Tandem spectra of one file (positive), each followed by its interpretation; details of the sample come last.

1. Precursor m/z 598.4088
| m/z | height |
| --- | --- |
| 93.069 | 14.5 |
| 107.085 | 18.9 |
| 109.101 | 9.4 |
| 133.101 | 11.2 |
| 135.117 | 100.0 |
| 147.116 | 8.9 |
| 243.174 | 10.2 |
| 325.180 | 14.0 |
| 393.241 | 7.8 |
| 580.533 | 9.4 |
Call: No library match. Candidate ion formulas, none certain: C36H56NO6+, score 0.75. If C36H56NO6+: assigned ions: 393.241 C26H33O3+, 325.180 C21H25O3+, 243.174 C17H23O+, 147.116 C11H15+, 135.117 C10H15+, 133.101 C10H13+, 109.101 C8H13+, 107.085 C8H11+, 93.069 C7H9+. tR 11.9 min.

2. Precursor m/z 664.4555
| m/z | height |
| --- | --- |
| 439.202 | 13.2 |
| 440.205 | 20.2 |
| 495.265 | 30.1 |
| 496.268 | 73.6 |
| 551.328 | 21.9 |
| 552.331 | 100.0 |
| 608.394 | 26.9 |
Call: Best ion formula, uncertain: C42H64O4P+. What was isolated is the M+1 isotope of that ion. tR 11.9 min.

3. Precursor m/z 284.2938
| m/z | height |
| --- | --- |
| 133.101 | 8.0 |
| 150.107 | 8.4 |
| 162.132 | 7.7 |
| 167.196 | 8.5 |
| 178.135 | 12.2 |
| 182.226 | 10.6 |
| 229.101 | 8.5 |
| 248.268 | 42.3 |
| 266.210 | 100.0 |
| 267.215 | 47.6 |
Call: Best ion formula, uncertain: C18H38NO+. Some main peaks are unassigned, so the spectrum may be mixed. tR 12.0 min.

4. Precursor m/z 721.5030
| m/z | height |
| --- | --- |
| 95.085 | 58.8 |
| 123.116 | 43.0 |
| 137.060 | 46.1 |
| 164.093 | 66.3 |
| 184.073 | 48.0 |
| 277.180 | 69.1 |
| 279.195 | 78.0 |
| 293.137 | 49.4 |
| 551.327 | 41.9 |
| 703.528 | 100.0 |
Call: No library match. No formula scored well. Low-mass fragments fit 164.093 C7H10N5+, 137.060 C8H9O2+, 123.116 C9H15+, 95.085 C7H11+. tR 12.0 min.

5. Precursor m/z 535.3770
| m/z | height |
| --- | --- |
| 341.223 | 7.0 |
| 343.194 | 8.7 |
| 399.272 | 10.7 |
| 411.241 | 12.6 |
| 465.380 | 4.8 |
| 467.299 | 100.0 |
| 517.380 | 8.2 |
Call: Best ion formula, uncertain: C35H51O4+. This scan alone may not settle the call. Some main peaks are unassigned, so the spectrum may be mixed. tR 12.0 min.

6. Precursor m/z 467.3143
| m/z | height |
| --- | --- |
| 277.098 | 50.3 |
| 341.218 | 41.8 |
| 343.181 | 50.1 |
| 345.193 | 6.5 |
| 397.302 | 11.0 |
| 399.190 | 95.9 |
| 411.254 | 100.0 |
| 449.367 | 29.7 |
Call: Best ion formula, uncertain: C30H43O4+. This scan alone may not settle the call. Some main peaks are unassigned, so the spectrum may be mixed. tR 12.0 min.

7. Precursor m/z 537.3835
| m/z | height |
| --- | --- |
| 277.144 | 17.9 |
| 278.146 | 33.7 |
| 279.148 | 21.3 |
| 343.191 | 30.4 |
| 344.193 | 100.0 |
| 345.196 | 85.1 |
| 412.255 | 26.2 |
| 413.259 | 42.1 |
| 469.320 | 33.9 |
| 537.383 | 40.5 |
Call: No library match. No formula scored well. Mass differences fit C5H8 to 469.320. tR 12.0 min.

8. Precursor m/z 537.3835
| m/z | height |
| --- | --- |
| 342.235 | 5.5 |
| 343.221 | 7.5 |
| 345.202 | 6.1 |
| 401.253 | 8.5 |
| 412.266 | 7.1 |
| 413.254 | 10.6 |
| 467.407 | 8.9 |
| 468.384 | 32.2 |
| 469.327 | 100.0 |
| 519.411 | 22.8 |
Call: Best ion formula, uncertain: C35H51O4+. What was isolated is the M+2 isotope of that ion. tR 12.1 min.

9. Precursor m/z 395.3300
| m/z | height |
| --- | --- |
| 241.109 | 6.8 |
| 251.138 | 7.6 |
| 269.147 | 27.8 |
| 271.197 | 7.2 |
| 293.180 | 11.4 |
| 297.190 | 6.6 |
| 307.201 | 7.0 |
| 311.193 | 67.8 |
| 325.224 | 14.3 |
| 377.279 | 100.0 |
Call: The ion is C28H43O+. This scan alone may not settle the call. Some main peaks are unassigned, so the spectrum may be mixed. tR 12.1 min.

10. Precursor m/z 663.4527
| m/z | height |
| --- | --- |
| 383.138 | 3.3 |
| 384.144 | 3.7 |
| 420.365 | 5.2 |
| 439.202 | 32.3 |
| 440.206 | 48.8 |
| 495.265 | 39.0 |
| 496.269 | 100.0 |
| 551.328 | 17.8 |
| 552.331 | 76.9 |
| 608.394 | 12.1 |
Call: The ion is C42H64O4P+. tR 12.1 min.

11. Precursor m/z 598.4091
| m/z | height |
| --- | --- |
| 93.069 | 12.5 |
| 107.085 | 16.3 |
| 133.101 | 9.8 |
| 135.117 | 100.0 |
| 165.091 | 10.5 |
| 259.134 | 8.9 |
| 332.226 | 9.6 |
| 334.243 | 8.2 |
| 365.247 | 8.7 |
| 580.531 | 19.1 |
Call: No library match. No formula scored well. Low-mass fragments fit 135.117 C10H15+, 133.101 C10H13+, 107.085 C8H11+, 93.069 C7H9+. tR 12.1 min.

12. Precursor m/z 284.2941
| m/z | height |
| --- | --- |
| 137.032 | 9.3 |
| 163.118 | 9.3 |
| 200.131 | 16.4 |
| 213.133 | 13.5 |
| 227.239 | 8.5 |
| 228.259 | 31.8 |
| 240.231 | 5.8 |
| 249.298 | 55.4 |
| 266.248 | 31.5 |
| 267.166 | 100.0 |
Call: Best ion formula, uncertain: C18H38NO+. Some main peaks are unassigned, so the spectrum may be mixed. tR 12.1 min.

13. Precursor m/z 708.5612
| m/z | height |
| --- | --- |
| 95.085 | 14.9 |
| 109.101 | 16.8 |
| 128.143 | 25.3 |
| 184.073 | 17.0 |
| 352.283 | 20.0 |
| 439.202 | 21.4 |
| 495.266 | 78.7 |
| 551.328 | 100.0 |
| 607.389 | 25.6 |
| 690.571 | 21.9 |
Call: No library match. No formula scored well. Low-mass fragments fit 128.143 C8H18N+, 109.101 C8H13+, 95.085 C7H11+. tR 12.1 min.

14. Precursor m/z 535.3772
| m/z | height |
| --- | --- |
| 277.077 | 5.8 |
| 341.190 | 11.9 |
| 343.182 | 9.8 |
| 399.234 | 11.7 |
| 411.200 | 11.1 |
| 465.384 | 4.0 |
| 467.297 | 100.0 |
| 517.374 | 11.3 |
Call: Best ion formula, uncertain: C35H51O4+. This scan alone may not settle the call. Some main peaks are unassigned, so the spectrum may be mixed. tR 12.1 min.

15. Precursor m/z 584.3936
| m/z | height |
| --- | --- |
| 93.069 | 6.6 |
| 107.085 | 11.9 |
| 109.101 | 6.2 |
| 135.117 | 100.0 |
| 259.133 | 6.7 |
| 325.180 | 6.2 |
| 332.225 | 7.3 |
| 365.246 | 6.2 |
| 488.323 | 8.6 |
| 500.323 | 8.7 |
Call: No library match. No formula scored well. Low-mass fragments fit 135.117 C10H15+, 109.101 C8H13+, 107.085 C8H11+, 93.069 C7H9+. tR 12.1 min.

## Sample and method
Source given for the study: soil microbial community
Instrument: LTQ Orbitrap Velos Pro
Treatment: dry soil, no rewetting
Material: arid grassland soil
Method: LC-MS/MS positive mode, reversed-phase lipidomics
Time: 0 min after wet-up
Dataset: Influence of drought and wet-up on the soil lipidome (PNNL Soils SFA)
